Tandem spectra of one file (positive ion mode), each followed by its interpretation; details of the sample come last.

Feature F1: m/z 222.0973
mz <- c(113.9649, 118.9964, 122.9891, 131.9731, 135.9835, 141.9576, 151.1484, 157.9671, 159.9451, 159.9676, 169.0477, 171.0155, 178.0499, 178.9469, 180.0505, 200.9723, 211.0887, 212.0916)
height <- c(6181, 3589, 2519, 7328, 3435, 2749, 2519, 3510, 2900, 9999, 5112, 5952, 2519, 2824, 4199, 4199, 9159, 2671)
Mass differences fit C3H6 to 180.0505. RT = 9.2 min

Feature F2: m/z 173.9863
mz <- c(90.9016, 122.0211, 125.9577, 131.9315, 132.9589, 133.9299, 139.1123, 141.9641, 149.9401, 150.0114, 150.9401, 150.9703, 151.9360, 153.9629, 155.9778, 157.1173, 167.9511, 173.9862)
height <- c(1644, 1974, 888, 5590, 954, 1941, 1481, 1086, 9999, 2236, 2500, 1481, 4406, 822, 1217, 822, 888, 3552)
Likely inorganic or metal-containing ion. A better scan would help confirm this. RT = 9.5 min

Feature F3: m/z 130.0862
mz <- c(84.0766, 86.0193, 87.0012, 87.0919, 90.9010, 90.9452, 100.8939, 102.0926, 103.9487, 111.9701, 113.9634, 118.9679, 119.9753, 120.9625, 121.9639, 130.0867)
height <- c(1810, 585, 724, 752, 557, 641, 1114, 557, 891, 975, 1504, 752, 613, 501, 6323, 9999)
Ion formula probably C6H12NO2+. RT = 9.2 min

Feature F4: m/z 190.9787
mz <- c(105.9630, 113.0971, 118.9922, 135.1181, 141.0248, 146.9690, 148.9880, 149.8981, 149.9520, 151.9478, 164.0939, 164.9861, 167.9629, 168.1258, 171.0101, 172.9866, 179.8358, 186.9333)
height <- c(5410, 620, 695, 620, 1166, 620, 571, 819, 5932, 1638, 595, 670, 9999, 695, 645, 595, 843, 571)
Likely inorganic or metal-containing ion. RT = 9.4 min

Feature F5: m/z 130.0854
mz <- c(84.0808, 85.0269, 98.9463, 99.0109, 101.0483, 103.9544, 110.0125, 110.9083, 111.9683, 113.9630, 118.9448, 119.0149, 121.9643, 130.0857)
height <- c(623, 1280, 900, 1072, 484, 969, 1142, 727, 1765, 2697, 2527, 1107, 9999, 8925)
Ion formula probably C6H12NO2+. Much of the strong signal is not assigned to this ion. RT = 9.2 min

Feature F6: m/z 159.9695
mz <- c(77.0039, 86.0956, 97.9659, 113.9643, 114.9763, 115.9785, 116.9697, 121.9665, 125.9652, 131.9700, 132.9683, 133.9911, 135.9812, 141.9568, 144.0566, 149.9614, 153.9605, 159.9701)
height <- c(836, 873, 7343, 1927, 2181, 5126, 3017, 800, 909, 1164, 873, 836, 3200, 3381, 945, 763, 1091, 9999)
Ion formula probably C4H2NO4S+. The call may need more than this one scan. RT = 9.3 min

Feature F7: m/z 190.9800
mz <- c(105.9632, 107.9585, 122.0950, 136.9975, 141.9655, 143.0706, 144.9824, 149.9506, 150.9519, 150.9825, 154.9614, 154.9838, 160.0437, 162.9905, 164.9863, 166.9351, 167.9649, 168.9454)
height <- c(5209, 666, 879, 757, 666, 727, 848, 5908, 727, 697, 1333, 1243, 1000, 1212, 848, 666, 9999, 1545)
Likely inorganic or metal-containing ion. A better scan would help confirm this. RT = 9.2 min

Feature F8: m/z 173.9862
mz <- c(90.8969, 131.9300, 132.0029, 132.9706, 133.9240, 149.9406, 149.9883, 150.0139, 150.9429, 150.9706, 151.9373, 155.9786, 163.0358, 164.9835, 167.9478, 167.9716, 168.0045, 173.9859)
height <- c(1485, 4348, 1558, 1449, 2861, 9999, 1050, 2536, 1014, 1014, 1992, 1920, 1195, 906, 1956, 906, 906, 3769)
Likely inorganic or metal-containing ion. A better scan would help confirm this. RT = 9.3 min

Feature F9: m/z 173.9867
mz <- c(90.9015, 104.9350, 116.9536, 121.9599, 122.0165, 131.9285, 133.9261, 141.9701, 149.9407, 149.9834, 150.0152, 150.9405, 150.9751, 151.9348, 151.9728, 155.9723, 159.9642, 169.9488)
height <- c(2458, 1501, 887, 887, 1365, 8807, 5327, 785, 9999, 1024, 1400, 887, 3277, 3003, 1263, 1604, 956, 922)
Likely inorganic or metal-containing ion. RT = 9.4 min

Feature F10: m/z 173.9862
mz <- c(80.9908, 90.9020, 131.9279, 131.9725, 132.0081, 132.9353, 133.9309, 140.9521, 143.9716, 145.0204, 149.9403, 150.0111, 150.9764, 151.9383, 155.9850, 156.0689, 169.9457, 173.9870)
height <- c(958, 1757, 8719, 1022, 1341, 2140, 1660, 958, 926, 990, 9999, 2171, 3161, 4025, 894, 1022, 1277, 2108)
Likely inorganic or metal-containing ion. RT = 9.4 min

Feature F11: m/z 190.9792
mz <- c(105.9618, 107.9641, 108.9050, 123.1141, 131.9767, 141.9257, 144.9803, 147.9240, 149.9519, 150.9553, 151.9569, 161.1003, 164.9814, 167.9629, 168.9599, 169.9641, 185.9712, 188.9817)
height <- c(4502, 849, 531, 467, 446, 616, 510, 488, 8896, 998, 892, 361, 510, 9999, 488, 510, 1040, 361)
Likely inorganic or metal-containing ion. RT = 9.5 min

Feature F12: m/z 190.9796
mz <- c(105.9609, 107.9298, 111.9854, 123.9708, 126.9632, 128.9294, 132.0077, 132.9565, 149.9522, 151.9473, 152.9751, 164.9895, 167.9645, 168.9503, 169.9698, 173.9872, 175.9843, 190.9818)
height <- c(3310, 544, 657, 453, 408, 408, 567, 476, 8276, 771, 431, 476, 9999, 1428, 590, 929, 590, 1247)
Likely inorganic or metal-containing ion. RT = 9.3 min

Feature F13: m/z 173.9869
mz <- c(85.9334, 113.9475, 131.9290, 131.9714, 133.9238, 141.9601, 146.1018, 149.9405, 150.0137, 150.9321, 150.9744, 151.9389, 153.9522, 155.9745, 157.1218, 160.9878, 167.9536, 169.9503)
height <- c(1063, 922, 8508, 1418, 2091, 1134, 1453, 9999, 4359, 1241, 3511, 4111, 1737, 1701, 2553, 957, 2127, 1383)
Likely inorganic or metal-containing ion. RT = 9.4 min

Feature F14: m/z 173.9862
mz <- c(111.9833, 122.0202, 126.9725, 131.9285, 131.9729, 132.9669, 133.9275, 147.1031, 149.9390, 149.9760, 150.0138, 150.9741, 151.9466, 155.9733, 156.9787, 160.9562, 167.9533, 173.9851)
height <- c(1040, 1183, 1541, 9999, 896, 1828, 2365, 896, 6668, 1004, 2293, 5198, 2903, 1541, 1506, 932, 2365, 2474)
Likely inorganic or metal-containing ion. A better scan would help confirm this. RT = 9.3 min

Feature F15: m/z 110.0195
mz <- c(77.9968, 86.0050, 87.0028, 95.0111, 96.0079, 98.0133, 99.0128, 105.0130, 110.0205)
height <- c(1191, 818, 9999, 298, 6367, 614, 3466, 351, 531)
Probably not a sample metabolite as such: magnesium adduct ion, MgC2H7O2Na+. RT = 9.5 min

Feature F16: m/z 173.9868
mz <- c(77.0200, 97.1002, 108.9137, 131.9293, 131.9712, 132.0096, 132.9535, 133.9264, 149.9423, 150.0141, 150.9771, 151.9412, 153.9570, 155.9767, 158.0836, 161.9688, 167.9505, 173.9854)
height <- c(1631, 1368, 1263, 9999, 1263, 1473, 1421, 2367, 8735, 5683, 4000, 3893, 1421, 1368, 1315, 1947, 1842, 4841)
Likely inorganic or metal-containing ion. RT = 9.2 min

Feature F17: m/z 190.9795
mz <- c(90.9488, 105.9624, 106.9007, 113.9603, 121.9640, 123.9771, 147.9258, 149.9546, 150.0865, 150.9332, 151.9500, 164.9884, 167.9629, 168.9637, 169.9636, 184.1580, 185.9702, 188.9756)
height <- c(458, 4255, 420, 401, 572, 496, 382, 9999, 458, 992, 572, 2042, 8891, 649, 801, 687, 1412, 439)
Likely inorganic or metal-containing ion. RT = 9.3 min

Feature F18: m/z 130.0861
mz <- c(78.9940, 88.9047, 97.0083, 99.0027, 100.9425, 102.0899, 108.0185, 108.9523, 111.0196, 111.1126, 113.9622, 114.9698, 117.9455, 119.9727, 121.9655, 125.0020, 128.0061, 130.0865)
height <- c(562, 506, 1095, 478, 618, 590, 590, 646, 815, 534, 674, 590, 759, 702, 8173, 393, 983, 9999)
Ion formula probably C6H12NO2+. A better scan would help confirm this. RT = 9.2 min

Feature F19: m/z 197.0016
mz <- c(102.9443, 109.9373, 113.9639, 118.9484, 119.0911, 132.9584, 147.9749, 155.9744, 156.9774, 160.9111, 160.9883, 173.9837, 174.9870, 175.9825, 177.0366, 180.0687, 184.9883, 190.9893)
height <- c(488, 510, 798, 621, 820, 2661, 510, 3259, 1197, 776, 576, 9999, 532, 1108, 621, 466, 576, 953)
Likely inorganic or metal-containing ion. A better scan would help confirm this. RT = 9.2 min

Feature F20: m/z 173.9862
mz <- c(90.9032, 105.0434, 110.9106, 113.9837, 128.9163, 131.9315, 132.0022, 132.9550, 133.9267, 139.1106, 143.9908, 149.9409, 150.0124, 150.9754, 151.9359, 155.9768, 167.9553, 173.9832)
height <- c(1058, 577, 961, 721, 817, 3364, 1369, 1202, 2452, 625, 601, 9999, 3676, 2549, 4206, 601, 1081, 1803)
Likely inorganic or metal-containing ion. RT = 9.4 min

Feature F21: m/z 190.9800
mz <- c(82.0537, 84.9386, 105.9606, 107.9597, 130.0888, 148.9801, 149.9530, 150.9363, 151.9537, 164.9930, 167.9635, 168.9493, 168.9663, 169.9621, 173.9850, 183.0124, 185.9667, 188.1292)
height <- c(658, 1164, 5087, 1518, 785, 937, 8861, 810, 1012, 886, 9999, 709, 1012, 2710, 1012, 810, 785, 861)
Likely inorganic or metal-containing ion. RT = 9.2 min

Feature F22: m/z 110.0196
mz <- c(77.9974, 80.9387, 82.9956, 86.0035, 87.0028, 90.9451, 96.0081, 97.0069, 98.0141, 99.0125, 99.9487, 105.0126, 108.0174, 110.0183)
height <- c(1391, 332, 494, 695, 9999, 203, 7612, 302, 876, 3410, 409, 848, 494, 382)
Probably not a sample metabolite as such: magnesium adduct ion, MgC2H7O2Na+. RT = 9.5 min

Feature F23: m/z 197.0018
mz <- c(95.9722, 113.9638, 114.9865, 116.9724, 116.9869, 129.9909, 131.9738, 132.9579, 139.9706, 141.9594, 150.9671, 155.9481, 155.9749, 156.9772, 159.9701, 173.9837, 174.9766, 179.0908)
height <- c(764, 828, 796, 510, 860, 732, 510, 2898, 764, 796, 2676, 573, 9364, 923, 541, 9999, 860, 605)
Likely inorganic or metal-containing ion. RT = 9.3 min

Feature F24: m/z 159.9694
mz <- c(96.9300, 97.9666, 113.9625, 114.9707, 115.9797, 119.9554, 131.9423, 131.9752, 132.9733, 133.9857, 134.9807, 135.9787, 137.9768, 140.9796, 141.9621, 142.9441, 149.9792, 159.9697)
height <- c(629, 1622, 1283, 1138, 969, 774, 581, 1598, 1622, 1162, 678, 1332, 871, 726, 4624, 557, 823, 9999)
Ion formula probably C4H2NO4S+. The call may need more than this one scan. RT = 9.4 min

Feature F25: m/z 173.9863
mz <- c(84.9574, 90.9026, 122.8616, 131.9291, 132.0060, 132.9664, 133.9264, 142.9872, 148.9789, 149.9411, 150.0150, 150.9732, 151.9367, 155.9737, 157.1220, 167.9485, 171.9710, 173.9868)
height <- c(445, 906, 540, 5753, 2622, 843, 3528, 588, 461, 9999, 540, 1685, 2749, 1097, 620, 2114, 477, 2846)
Likely inorganic or metal-containing ion. RT = 9.5 min

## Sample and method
MS platform: maXis
This injection: run type: blank
Data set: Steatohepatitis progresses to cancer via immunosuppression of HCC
